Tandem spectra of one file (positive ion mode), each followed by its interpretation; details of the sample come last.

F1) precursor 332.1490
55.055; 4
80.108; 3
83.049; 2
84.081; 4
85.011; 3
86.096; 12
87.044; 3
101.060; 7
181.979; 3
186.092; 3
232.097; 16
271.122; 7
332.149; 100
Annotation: Losses from the precursor: C6H10O4 to 186.092. Tentative composition C18H22NO5+. Estimated probability 0.69. RT 0.6 min.

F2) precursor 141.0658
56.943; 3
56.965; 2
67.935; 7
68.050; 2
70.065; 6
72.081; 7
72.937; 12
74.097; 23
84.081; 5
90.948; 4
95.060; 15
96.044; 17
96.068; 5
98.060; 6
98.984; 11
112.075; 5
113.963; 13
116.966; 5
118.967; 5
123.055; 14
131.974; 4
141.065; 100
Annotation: Losses from the precursor: H2O to 123.055, HNCO to 98.060, CH3NO to 96.044, CH2O2 to 95.060. Assigned ions: 123.055 C6H7N2O+, 96.044 C5H6NO+, 95.060 C5H7N2+, 70.065 C4H8N+. C6H9N2O2+; most likely C6H8N2O2 as [M+H]+. No structure assigned. RT 0.4 min.

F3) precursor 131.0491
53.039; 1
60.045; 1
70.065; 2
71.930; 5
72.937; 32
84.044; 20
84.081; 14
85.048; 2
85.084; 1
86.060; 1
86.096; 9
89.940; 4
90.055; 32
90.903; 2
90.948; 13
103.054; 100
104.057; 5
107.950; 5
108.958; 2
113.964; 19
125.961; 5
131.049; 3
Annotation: Losses from the precursor: CO to 103.054. Small ions: 103.054 C8H7+, 84.081 C5H10N+. RT 0.5 min.

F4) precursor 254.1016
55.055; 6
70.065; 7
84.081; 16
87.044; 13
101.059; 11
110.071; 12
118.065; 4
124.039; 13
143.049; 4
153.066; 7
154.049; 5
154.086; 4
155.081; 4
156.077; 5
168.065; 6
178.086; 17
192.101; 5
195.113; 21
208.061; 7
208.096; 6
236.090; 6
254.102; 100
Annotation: Losses from the precursor: H2O to 236.090, CH2O2 to 208.096, C2H6O to 208.061. Fragments: 178.086 C10H12NO2+, 124.039 C6H6NO2+, 84.081 C5H10N+. Tentative composition C12H16NO5+. Estimated probability 0.54. RT 0.4 min.

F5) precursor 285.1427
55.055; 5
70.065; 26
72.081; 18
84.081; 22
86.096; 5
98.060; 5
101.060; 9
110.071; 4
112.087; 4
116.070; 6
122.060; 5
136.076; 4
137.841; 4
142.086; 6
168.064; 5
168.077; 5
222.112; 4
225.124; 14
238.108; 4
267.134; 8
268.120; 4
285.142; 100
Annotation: Small ions: 84.081 C5H10N+, 72.081 C4H10N+, 70.065 C4H8N+. Commonly read as 84.081 (lysine or pipecolate immonium), 70.065 (proline immonium), though other structures fit. Tentative formulas, best first: C17H21N2S+ (34% of fragment height). RT 0.5 min.

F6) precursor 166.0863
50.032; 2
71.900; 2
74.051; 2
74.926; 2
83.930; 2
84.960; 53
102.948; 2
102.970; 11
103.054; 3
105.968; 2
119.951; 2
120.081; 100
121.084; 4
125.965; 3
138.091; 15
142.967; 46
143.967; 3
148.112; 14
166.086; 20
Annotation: Losses from the precursor: CO to 138.091, CH2O2 to 120.081. Fragments: 138.091 C8H12NO+, 120.081 C8H10N+. [M+H]+ of C9H11NO2, probably Phenylalanine, NC(Cc1ccccc1)C(=O)O. RT 0.7 min.

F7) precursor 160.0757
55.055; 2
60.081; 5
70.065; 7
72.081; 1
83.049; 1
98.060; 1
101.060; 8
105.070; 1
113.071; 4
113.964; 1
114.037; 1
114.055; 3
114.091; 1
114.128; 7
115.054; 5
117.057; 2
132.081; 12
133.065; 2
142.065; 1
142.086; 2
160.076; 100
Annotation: Losses from the precursor: H2O to 142.065, HCN to 133.065, CO to 132.081, CH3NO to 115.054. Assigned ions: 132.081 C9H10N+, 115.054 C9H7+. C10H10NO+; most likely C10H9NO as [M+H]+. No structure assigned. RT 0.5 min.

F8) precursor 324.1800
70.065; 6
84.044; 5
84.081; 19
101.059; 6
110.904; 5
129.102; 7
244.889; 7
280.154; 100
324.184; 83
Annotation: Tentative formulas, best first: C17H26NO5+ (74% of fragment height). Assuming C17H26NO5+: assigned ions: 280.154 C15H22NO4+, 101.059 C5H9O2+, 84.081 C5H10N+, 70.065 C4H8N+. RT 0.5 min.

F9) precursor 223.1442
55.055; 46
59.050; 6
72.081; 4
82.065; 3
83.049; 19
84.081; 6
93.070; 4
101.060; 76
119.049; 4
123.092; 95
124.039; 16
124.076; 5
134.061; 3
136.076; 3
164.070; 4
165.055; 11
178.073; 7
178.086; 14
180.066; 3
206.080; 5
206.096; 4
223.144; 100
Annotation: Losses from the precursor: C2H7N to 178.086. Ion formula C12H19N2O2+; adduct and structure open. A better scan would help confirm this. Estimated probability 0.94. RT 0.4 min.

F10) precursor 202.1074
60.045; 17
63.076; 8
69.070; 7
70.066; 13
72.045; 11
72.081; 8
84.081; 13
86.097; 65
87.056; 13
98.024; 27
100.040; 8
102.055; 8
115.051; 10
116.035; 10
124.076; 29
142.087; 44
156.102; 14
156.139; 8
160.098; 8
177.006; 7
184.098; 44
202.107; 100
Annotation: Losses from the precursor: H2O to 184.098, CH2O2 to 156.102, C2H4O2 to 142.087, C5H8O4 to 70.066. [M+H-H2O]+ of C9H17NO5; best candidate, uncertain: pantothenic acid, CC(C)(CO)C(O)C(=O)NCCC(=O)O. A better scan would help confirm this. Estimated probability 0.51. RT 0.6 min.
Ranked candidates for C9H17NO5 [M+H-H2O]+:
- pantothenic acid, CC(C)(CO)C(O)C(=O)NCCC(=O)O 51%
- 3-[(2,5-dihydroxy-4-methylpentanoyl)amino]propanoic acid, CC(CO)CC(O)C(=O)NCCC(=O)O 5%
- none of these 44%

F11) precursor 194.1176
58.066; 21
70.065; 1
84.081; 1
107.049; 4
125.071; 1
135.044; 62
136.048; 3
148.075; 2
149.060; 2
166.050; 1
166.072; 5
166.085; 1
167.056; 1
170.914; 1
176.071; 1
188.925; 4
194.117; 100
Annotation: Losses from the precursor: C3H9N to 135.044. [M]+ of C11H16NO2; best candidate, uncertain: (4-carboxyphenyl)methyl-trimethylazanium, C[N+](C)(C)Cc1ccc(C(=O)O)cc1. Estimated probability 0.56. RT 0.5 min.
Ranked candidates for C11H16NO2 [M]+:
- (4-carboxyphenyl)methyl-trimethylazanium, C[N+](C)(C)Cc1ccc(C(=O)O)cc1 56%
- (3-carboxyphenyl)methyl-trimethylazanium, C[N+](C)(C)Cc1cccc(C(=O)O)c1 6%
- none of these 38%

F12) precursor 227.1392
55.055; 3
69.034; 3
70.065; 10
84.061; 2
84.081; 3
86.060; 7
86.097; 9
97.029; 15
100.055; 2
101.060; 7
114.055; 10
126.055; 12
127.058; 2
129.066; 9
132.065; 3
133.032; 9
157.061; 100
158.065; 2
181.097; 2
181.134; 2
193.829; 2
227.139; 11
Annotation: [M+H]+ of C11H18N2O3; best candidate, uncertain: pentobarbital, CCCC(C)C1(CC)C(=O)NC(=O)NC1=O. Estimated probability 0.61. RT 0.6 min.
Ranked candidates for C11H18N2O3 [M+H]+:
- pentobarbital, CCCC(C)C1(CC)C(=O)NC(=O)NC1=O 61%
- Amobarbital, CCC1(CCC(C)C)C(=O)N=C(O)NC1=O 14%
- 5-ethyl-5-pentan-3-yl-1,3-diazinane-2,4,6-trione, CCC(CC)C1(CC)C(=O)NC(=O)NC1=O 8%
- none of these 17%

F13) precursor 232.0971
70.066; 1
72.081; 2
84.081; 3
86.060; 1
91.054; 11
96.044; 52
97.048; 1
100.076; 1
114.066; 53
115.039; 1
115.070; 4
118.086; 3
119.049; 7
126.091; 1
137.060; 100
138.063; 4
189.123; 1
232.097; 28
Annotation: Peaks explained: 137.060 C8H9O2+, 96.044 C5H6NO+. Tentative composition C13H14NO3+. Estimated probability 0.58. RT 0.5 min.
Ranked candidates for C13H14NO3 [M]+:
- Oc1ccc[n+](CCc2ccc(O)c(O)c2)c1 (in silico) 18%
- none of these 82%

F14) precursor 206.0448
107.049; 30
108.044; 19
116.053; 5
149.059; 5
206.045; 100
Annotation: Tentative composition C10H8NO4+. A better scan would help confirm this. Estimated probability 0.86. RT 0.6 min.
Ranked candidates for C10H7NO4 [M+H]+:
- xanthurenic acid, O=C(O)c1cc(O)c2cccc(O)c2n1 35%
- none of these 65%

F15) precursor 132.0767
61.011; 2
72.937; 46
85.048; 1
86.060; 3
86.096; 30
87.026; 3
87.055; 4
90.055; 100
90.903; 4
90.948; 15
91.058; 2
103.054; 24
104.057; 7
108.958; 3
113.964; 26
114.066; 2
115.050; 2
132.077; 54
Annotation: [M+H]+ of C4H9N3O2, probably Creatine, CN(CC(=O)O)C(=N)N. RT 0.5 min.

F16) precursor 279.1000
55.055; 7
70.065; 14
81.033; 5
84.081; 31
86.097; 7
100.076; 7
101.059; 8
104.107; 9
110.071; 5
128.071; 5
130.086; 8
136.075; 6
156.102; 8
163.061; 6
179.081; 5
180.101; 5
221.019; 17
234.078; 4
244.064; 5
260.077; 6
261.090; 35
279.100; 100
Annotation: Losses from the precursor: H2O to 261.090, H2O + NH3 to 244.064, CH3NO to 234.078. Tentative composition C10H19N2O5S+. Class: Carboxylic acids and derivatives. A better scan would help confirm this. Estimated probability 0.72. RT 0.5 min.
Ranked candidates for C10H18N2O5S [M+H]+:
- gamma-Glutamylmethionine, CSCCC(NC(=O)CCC(N)C(=O)O)C(=O)O 15%
- Met-Glu, CSCCC(N)C(=O)NC(CCC(=O)O)C(=O)O 11%
- none of these 74%

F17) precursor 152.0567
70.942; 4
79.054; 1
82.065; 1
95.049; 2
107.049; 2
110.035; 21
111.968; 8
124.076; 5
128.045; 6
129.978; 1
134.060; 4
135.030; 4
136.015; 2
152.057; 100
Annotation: Losses from the precursor: NH3 to 135.030. Fragments: 135.030 C5H3N4O+, 110.035 C4H4N3O+. Ion formula C5H6N5O+; adduct and structure open. RT 0.5 min.

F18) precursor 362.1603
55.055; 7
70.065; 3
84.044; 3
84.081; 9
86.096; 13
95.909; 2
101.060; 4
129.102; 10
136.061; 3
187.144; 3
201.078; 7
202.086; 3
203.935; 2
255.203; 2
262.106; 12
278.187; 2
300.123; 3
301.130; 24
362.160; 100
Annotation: Tentative formulas, best first: C19H24NO6+ (71% of fragment height). Assuming C19H24NO6+: assigned ions: 300.123 C17H18NO4+, 262.106 C14H16NO4+, 202.086 C12H12NO2+, 101.060 C5H9O2+, 55.055 C4H7+. RT 0.5 min.

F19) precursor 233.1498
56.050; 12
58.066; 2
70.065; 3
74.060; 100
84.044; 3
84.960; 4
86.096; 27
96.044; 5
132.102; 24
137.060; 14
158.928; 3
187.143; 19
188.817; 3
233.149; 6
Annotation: Losses from the precursor: CH2O2 to 187.143. Fragment formulas: 86.096 C5H12N+, 74.060 C3H8NO+. C10H21N2O4+; most likely C10H20N2O4 as [M+H]+. No structure assigned. Class: Carboxylic acids and derivatives. Estimated probability 0.97. RT 0.6 min.
Ranked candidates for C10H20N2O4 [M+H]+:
- Threonylleucine, CC(C)CC(NC(=O)C(N)C(C)O)C(=O)O 30%
- Thr-Ile, CCC(C)C(NC(=O)C(N)C(C)O)C(=O)O 10%
- none of these 60%

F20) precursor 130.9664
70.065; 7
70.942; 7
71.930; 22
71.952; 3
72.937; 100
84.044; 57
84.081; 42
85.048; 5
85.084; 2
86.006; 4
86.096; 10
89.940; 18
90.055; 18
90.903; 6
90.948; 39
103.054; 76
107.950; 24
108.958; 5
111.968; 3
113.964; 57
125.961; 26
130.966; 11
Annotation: Probably not a sample metabolite as such: iron adduct ion, FeC2H5NO2+. Estimated probability 0.97. RT 0.6 min.

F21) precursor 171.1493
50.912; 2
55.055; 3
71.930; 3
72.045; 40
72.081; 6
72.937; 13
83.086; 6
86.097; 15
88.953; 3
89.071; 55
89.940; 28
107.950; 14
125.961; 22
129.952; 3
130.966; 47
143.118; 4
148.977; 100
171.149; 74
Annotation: Peaks explained: 89.071 C3H9N2O+, 72.045 C3H6NO+. Tentative composition C9H19N2O+. Some main peaks are unassigned, so the spectrum may be mixed. RT 0.6 min.

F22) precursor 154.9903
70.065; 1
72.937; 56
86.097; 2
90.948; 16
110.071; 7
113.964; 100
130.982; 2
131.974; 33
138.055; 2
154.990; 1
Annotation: Likely inorganic or metal-containing ion. Estimated probability 0.80. RT 0.5 min.

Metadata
Sample origin: Rattus
Instrument: Q Exactive
Study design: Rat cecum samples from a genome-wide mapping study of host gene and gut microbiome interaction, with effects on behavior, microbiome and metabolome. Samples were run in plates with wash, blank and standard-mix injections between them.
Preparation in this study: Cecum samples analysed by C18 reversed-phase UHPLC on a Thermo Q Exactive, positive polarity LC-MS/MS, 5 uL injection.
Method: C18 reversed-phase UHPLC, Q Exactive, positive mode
Material: cecum
Study: SEED - Rat Cecum
MassIVE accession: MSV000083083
